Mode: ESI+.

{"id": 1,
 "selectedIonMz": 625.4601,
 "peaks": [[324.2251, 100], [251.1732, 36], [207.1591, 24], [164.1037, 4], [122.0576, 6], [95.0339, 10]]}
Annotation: Best ion formula, uncertain: C30H62N6NaO6+. (p = 0.80). Observed at 785 s.
Assigned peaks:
  122.0576: C5H9NNaO+

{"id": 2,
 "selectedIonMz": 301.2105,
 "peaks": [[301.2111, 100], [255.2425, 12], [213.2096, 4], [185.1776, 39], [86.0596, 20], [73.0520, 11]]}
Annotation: By mass alone: 86.0596 C4H8NO+. Candidate ion formulas, none certain: C15H29N2O4+ 0.33. Observed at 952 s.

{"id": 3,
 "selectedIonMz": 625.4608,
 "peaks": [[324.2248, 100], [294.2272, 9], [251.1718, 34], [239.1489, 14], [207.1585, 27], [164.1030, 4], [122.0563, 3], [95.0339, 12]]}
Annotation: Best ion formula, uncertain: C30H62N6NaO6+. (p = 0.80). Observed at 743 s.

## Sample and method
Organism: Burkholderia cenocepacia
Instrument: impact II
Dose: 30 uM
Medium: LB
Time: 24 h
Extract: ethyl acetate liquid-liquid
Strain: K56-2
Study: Burkholderia trimethoprim SCFM2vsLB
Keywords: Burkholderia cenocepacia, artificial CF sputum media, trimethoprim
